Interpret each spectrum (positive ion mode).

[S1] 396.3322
83.086 = 3; 85.101 = 25 C6H13+; 89.060 = 100 C4H9O2+; 99.117 = 2; 117.091 = 2; 133.086 = 53 C6H13O3+; 141.164 = 2; 151.097 = 4; 177.112 = 10 C8H17O4+; 195.123 = 3; 229.216 = 7; 239.149 = 19 C10H23O6+; 273.243 = 3; 379.306 = 30 C20H43O6+
Annotation: Tentatively 2-[2-[2-[2-(2-decoxyethoxy)ethoxy]ethoxy]ethoxy]ethanol, CCCCCCCCCCOCCOCCOCCOCCOCCO or a related isomer (C20H42O6, [M+NH4]+). Class: Organooxygen compounds. Eluted at 627 s.
Candidates for C20H42O6 [M+NH4]+, with the chance of each: 2-[2-[2-[2-(2-decoxyethoxy)ethoxy]ethoxy]ethoxy]ethanol, CCCCCCCCCCOCCOCCOCCOCCOCCO (0.51); CCCCC(C)CCCCOCCOCCOCCOCCOCCO (0.06); CCCCCCC(C)CCOCCOCCOCCOCCOCCO (0.05); CC(C)CCCCCCCOCCOCCOCCOCCOCCO (0.04); CCCCCC(C)CCCOCCOCCOCCOCCOCCO (0.04); other (0.30)

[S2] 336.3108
81.070 = 3; 83.086 = 4 C6H11+; 85.101 = 19 C6H13+; 86.105 = 6; 89.060 = 100; 90.063 = 21; 95.086 = 3; 97.101 = 2; 107.070 = 4; 109.101 = 3; 133.086 = 28; 134.089 = 11; 151.097 = 25 C6H15O4+; 177.112 = 3; 178.115 = 3; 195.123 = 9; 196.126 = 7; 245.226 = 3; 263.238 = 3; 280.262 = 3; 291.179 = 4; 291.253 = 14 C16H35O4+; 295.210 = 12; 336.313 = 3 C18H42NO4+ (precursor)
Annotation: [M+NH4]+ of C18H38O4; probably Triethylene Glycol Monododecyl Ether, CCCCCCCCCCCCOCCOCCOCCO or a near isomer. Eluted at 628 s.
Candidates for C18H38O4 [M+NH4]+, with the chance of each: Triethylene Glycol Monododecyl Ether, CCCCCCCCCCCCOCCOCCOCCO (0.31); other (0.69)

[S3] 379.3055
81.070 = 7 C6H9+; 83.086 = 5 C6H11+; 85.101 = 24 C6H13+; 87.044 = 3; 89.060 = 100 C4H9O2+; 91.054 = 3; 93.070 = 4 C7H9+; 95.086 = 6 C7H11+; 97.101 = 4; 105.070 = 3; 107.086 = 4 C8H11+; 109.101 = 5 C8H13+; 117.091 = 3; 119.086 = 4 C9H11+; 121.101 = 3; 123.081 = 2; 123.117 = 2; 133.086 = 41 C6H13O3+; 133.101 = 5 C10H13+; 135.117 = 3; 151.097 = 4 C6H15O4+; 159.117 = 2; 177.112 = 6 C8H17O4+; 195.123 = 3; 229.216 = 2; 239.149 = 9 C10H23O6+; 281.267 = 2; 361.257 = 7
Annotation: Tentatively 2-[2-[2-[2-(2-decoxyethoxy)ethoxy]ethoxy]ethoxy]ethanol, CCCCCCCCCCOCCOCCOCCOCCOCCO or a related isomer (C20H42O6, [M+H]+). Class: Organooxygen compounds. Eluted at 628 s.
Candidates for C20H42O6 [M+H]+, with the chance of each: 2-[2-[2-[2-(2-decoxyethoxy)ethoxy]ethoxy]ethoxy]ethanol, CCCCCCCCCCOCCOCCOCCOCCOCCO (0.62); CCCCCCC(C)CCOCCOCCOCCOCCOCCO (0.06); other (0.32)

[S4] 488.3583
87.044 = 8 C4H7O2+; 89.060 = 100; 91.054 = 3; 93.070 = 7 C7H9+; 119.049 = 3; 119.086 = 2; 121.065 = 64 C8H9O+; 133.086 = 71; 135.080 = 3; 147.080 = 17 C10H11O+; 149.096 = 4 C10H13O+; 163.112 = 3; 165.091 = 52 C10H13O2+; 167.107 = 3; 177.112 = 19; 191.107 = 3; 209.117 = 18 C12H17O3+; 233.190 = 30 C16H25O+; 235.133 = 2; 271.154 = 6 C14H23O5+; 277.216 = 43; 315.180 = 4; 321.243 = 6; 359.207 = 70 C18H31O7+; 471.332 = 39 C26H47O7+; 488.357 = 3 C26H50NO7+ (precursor)
Annotation: [M+NH4]+ of C26H46O7, probably CC(C)(C)CC(C)(C)c1ccc(OCCOCCOCCOCCOCCOCCO)cc1. Class: Benzene and substituted derivatives. Eluted at 630 s.
Candidates for C26H46O7 [M+NH4]+, with the chance of each: CC(C)(C)CC(C)(C)c1ccc(OCCOCCOCCOCCOCCOCCO)cc1 (0.78); other (0.22)

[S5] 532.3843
87.044 = 11 C4H7O2+; 89.060 = 100; 93.070 = 7 C7H9+; 119.086 = 3; 121.065 = 44 C8H9O+; 131.070 = 3; 133.086 = 74; 135.081 = 4; 147.081 = 16 C10H11O+; 149.096 = 5 C10H13O+; 163.112 = 3; 165.091 = 33 C10H13O2+; 167.107 = 3; 177.112 = 18; 191.107 = 5 C12H15O2+; 209.117 = 16 C12H17O3+; 211.132 = 3; 221.138 = 3; 233.190 = 34 C16H25O+; 235.132 = 3; 259.206 = 3; 277.217 = 42 C18H29O2+; 315.181 = 5 C16H27O6+; 321.243 = 11; 359.209 = 3; 403.233 = 31 C20H35O8+; 515.359 = 34 C28H51O8+; 532.379 = 6 C28H54NO8+ (precursor)
Annotation: [M+NH4]+ of C28H50O8, probably CC(C)(C)CC(C)(C)c1ccc(OCCOCCOCCOCCOCCOCCOCCO)cc1. Class: Benzene and substituted derivatives. Eluted at 630 s.
Candidates for C28H50O8 [M+NH4]+, with the chance of each: CC(C)(C)CC(C)(C)c1ccc(OCCOCCOCCOCCOCCOCCOCCO)cc1 (0.75); other (0.25)

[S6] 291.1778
81.070 = 2 C6H9+; 83.086 = 2 C6H11+; 85.101 = 5 C6H13+; 89.060 = 19; 95.086 = 2 C7H11+; 97.101 = 2 C7H13+; 109.101 = 2 C8H13+; 133.086 = 4; 135.026 = 1 C8H7S+; 147.026 = 2 C9H7S+; 149.042 = 3 C9H9S+; 151.058 = 2 C9H11S+; 151.097 = 6; 161.042 = 8 C10H9S+; 163.058 = 4 C10H11S+; 175.058 = 13 C11H11S+; 177.073 = 4 C11H13S+; 189.073 = 14 C12H13S+; 191.089 = 3 C12H15S+; 203.089 = 14 C13H15S+; 217.105 = 15 C14H17S+; 231.120 = 9 C15H19S+; 233.190 = 4 C16H25O+; 245.136 = 2 C16H21S+; 273.163 = 2; 273.222 = 2; 274.175 = 3 C18H26S+•; 291.178 = 100 C18H27OS+ (precursor)
Annotation: Best ion formula, uncertain: C18H27OS+. Eluted at 631 s.

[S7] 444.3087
83.086 = 18 C6H11+; 89.060 = 27 C4H9O2+; 93.070 = 4; 98.984 = 8 H4O4P+; 101.096 = 20 C6H13O+; 121.065 = 26 C8H9O+; 125.000 = 4; 133.086 = 20 C6H13O3+; 143.011 = 12 C2H8O5P+; 147.081 = 4; 165.091 = 17 C10H13O2+; 177.113 = 3; 199.073 = 100 C6H16O5P+; 209.117 = 8 C12H17O3+; 225.089 = 3; 227.128 = 2; 233.190 = 7 C16H25O+; 243.100 = 3; 277.216 = 7 C18H29O2+; 299.162 = 79 C12H28O6P+; 315.181 = 41; 399.251 = 41 C18H40O7P+; 427.306 = 11
Annotation: Best ion formula, uncertain: C20H47NO7P+. This scan alone may not settle the call. Eluted at 631 s.

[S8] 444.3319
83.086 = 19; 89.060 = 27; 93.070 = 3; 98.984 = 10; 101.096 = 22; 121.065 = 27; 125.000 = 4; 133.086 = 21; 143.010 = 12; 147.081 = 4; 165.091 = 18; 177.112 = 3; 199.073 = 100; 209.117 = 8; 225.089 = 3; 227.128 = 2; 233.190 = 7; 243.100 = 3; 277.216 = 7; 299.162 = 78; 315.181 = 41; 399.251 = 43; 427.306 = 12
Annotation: The ion is C24H46NO6+. Some main peaks are unassigned, so the spectrum may be mixed. Eluted at 631 s.

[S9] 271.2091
77.006 = 5 C2H5OS+; 81.070 = 8 C6H9+; 83.086 = 8 C6H11+; 85.101 = 1 C6H13+; 87.026 = 1 C4H7S+; 91.021 = 3 C3H7OS+; 93.070 = 1 C7H9+; 95.086 = 12 C7H11+; 97.101 = 7 C7H13+; 105.037 = 2 C4H9OS+; 107.085 = 1 C8H11+; 109.101 = 11 C8H13+; 111.117 = 5 C8H15+; 115.058 = 1 C6H11S+; 119.053 = 2 C5H11OS+; 121.101 = 1 C9H13+; 123.117 = 7 C9H15+; 125.133 = 2 C9H17+; 129.073 = 1 C7H13S+; 133.068 = 3 C6H13OS+; 135.117 = 1 C10H15+; 137.133 = 4 C10H17+; 147.084 = 2 C7H15OS+; 151.148 = 3 C11H19+; 161.099 = 1 C8H17OS+; 165.164 = 2 C12H21+; 221.226 = 3 C16H29+; 271.209 = 100 C16H31OS+ (precursor)
Annotation: C16H31OS+; most likely C16H30OS as [M+H]+. No structure assigned. Eluted at 631 s.

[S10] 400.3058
81.070 = 4; 83.086 = 8 C6H11+; 84.089 = 3; 89.060 = 23; 93.070 = 6 C7H9+; 95.086 = 4 C7H11+; 98.984 = 7; 101.096 = 6 C6H13O+; 102.100 = 4; 109.101 = 4; 121.065 = 35 C8H9O+; 133.086 = 12; 143.010 = 6; 147.080 = 4; 165.091 = 23 C10H13O2+; 177.113 = 3; 199.073 = 30; 200.077 = 15; 209.117 = 7 C12H17O3+; 233.190 = 5; 271.154 = 67 C14H23O5+; 277.217 = 3; 299.162 = 5; 300.165 = 10; 311.295 = 100 C20H39O2+; 320.256 = 5; 355.267 = 3; 383.280 = 7 C22H39O5+
Annotation: Tentatively Triton X-45(n=4), CC(C)(C)CC(C)(C)c1ccc(OCCOCCOCCOCCO)cc1 or a related isomer (C22H38O5, [M+NH4]+). Eluted at 632 s.
Candidates for C22H38O5 [M+NH4]+, with the chance of each: Triton X-45(n=4), CC(C)(C)CC(C)(C)c1ccc(OCCOCCOCCOCCO)cc1 (0.35); other (0.65)

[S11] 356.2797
81.070 = 11 C6H9+; 89.060 = 22; 93.070 = 15 C7H9+; 95.086 = 13 C7H11+; 105.070 = 5 C8H9+; 107.086 = 7 C8H11+; 109.101 = 11 C8H13+; 113.096 = 7 C7H13O+; 119.086 = 5 C9H11+; 121.065 = 56 C8H9O+; 121.101 = 8 C9H13+; 123.117 = 6 C9H15+; 133.065 = 8 C9H9O+; 133.086 = 15; 133.101 = 11 C10H13+; 139.075 = 7 C8H11O2+; 151.112 = 7 C10H15O+; 153.128 = 10 C10H17O+; 165.091 = 48 C10H13O2+; 171.138 = 7 C10H19O2+; 227.128 = 100 C12H19O4+; 233.190 = 7; 283.209 = 26; 311.201 = 5; 314.212 = 7; 315.176 = 8; 320.256 = 11; 338.255 = 11
Annotation: C20H38NO4+; most likely C20H34O4 as [M+NH4]+. No structure assigned. Eluted at 633 s.

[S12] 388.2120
81.070 = 14 C6H9+; 83.086 = 8 C6H11+; 85.065 = 7 C5H9O+; 89.060 = 6; 91.054 = 6 C7H7+; 93.070 = 15 C7H9+; 95.049 = 8 C6H7O+; 95.086 = 20 C7H11+; 105.034 = 31 C7H5O+; 107.085 = 10 C8H11+; 109.101 = 14 C8H13+; 119.086 = 12 C9H11+; 121.101 = 13 C9H13+; 123.117 = 8 C9H15+; 133.101 = 13 C10H13+; 135.117 = 9 C10H15+; 147.117 = 7 C11H15+; 151.112 = 7 C10H15O+; 159.117 = 6 C12H15+; 163.075 = 100 C10H11O2+; 217.086 = 7 C13H13O3+; 231.101 = 9 C14H15O3+; 293.248 = 13; 311.165 = 27; 315.179 = 11; 325.215 = 7; 343.209 = 43; 343.267 = 15
Annotation: C22H30NO5+; most likely C22H26O5 as [M+NH4]+. No structure assigned. Eluted at 633 s.

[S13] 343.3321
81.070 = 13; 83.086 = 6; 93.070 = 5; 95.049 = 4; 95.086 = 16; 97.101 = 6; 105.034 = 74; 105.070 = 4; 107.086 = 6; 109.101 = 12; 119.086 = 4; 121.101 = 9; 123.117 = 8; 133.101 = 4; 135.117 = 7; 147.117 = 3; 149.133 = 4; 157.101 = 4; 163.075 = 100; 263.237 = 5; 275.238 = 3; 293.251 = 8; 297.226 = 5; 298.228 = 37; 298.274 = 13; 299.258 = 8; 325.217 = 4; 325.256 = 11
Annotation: Best ion formula, uncertain: C20H43N2O2+. The call may need more than this one scan. Eluted at 634 s.

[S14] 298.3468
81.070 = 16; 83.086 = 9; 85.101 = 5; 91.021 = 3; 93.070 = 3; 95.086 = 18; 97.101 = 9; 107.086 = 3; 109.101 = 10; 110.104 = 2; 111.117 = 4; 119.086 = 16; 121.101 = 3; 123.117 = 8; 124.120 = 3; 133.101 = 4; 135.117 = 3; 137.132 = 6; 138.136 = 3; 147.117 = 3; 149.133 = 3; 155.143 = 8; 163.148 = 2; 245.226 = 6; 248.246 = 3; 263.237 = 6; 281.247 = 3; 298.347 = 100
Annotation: Best ion formula, uncertain: C20H44N+. Eluted at 634 s.

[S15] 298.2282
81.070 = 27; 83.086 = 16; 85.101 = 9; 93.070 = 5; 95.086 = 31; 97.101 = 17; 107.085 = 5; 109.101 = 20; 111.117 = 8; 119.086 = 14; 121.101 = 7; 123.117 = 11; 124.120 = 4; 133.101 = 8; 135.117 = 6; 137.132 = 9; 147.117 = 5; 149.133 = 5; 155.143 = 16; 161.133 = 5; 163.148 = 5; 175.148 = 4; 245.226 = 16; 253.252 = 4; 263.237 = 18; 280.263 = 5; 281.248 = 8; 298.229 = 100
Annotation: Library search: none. Tentative formulas, best first: C19H28N3+ (score 0.31, explains 78%). Fragments with one fitting formula: 163.148 C12H19+, 161.133 C12H17+, 149.133 C11H17+, 147.117 C11H15+, 137.132 C10H17+, 135.117 C10H15+, 133.101 C10H13+, 123.117 C9H15+, 121.101 C9H13+, 119.086 C9H11+, 111.117 C8H15+, 109.101 C8H13+, 107.085 C8H11+, 97.101 C7H13+, 95.086 C7H11+, 93.070 C7H9+, 85.101 C6H13+, 83.086 C6H11+, 81.070 C6H9+. Eluted at 636 s.

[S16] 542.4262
83.086 = 4 C6H11+; 85.101 = 30 C6H13+; 87.044 = 7 C4H7O2+; 89.060 = 100 C4H9O2+; 99.117 = 3; 117.091 = 3; 131.107 = 13 C7H15O2+; 133.086 = 36 C6H13O3+; 141.164 = 4; 177.112 = 8 C8H17O4+; 185.190 = 4; 195.123 = 3; 221.138 = 3; 229.216 = 15 C14H29O2+; 239.149 = 7 C10H23O6+; 273.243 = 6 C16H33O3+; 287.258 = 3; 371.228 = 3; 525.401 = 3
Annotation: Tentatively CCCCCCCCCCCOCCOCCOCCOCCOCCOCCOCCOCCO or a related isomer (C27H56O9, [M+NH4]+). Class: Organooxygen compounds. Eluted at 637 s.

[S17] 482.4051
83.086 = 7 C6H11+; 85.101 = 71 C6H13+; 87.044 = 7 C4H7O2+; 87.081 = 4; 89.060 = 100; 97.101 = 3; 99.117 = 10 C7H15+; 103.075 = 3; 104.107 = 3; 117.091 = 14 C6H13O2+; 131.070 = 2; 131.107 = 10 C7H15O2+; 133.086 = 29; 135.102 = 3; 141.164 = 14 C10H21+; 147.102 = 6 C7H15O3+; 175.133 = 8 C9H19O3+; 177.112 = 8; 185.190 = 14 C12H25O+; 191.128 = 5 C9H19O4+; 221.138 = 4; 229.216 = 31 C14H29O2+; 273.243 = 42; 297.191 = 3; 331.285 = 3; 379.306 = 4; 437.348 = 40 C23H49O7+; 482.406 = 42 C25H56NO7+ (precursor)
Annotation: Tentatively CCCCCCCCCCCCCOCCOCCOCCOCCOCCOCCO or a related isomer (C25H52O7, [M+NH4]+). Class: Organooxygen compounds. Eluted at 637 s.

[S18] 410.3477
83.086 = 7 C6H11+; 85.101 = 39 C6H13+; 87.044 = 6 C4H7O2+; 89.060 = 100; 97.101 = 3; 99.117 = 2; 103.075 = 4; 117.091 = 5 C6H13O2+; 131.107 = 8 C7H15O2+; 133.086 = 10; 141.164 = 2; 147.101 = 3; 177.112 = 10; 229.216 = 15; 273.242 = 3; 335.279 = 2; 393.321 = 10 C21H45O6+
Annotation: Tentatively 2-[2-[2-[2-(2-undecoxyethoxy)ethoxy]ethoxy]ethoxy]ethanol, CCCCCCCCCCCOCCOCCOCCOCCOCCO or a related isomer (C21H44O6, [M+NH4]+). Class: Organooxygen compounds. Eluted at 638 s.

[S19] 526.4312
81.070 = 8 C6H9+; 83.086 = 7 C6H11+; 85.101 = 26 C6H13+; 87.044 = 8 C4H7O2+; 89.060 = 100; 93.070 = 10 C7H9+; 95.086 = 5 C7H11+; 99.117 = 4 C7H15+; 101.060 = 16 C5H9O2+; 105.070 = 6 C8H9+; 107.086 = 6 C8H11+; 109.065 = 6 C7H9O+; 109.101 = 7 C8H13+; 119.086 = 6 C9H11+; 121.101 = 6 C9H13+; 123.117 = 6 C9H15+; 131.107 = 19 C7H15O2+; 133.086 = 31; 133.101 = 8 C10H13+; 145.101 = 5 C11H13+; 151.112 = 6 C10H15O+; 159.117 = 5 C12H15+; 177.113 = 17; 195.122 = 12 C8H19O5+; 229.217 = 26 C14H29O2+; 287.260 = 9; 481.374 = 11 C25H53O8+; 526.431 = 26 C27H60NO8+ (precursor)
Annotation: Best ion formula, uncertain: C27H60NO8+. Eluted at 638 s.

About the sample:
Source given for the study: environmental samples
MS platform: Q Exactive
Study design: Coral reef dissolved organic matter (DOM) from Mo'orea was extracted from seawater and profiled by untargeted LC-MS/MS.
Method: Q Exactive LC-MS/MS, PPL extract
Setting: coral reef, Mo'orea
Material: seawater DOM (PPL extract)
Dataset: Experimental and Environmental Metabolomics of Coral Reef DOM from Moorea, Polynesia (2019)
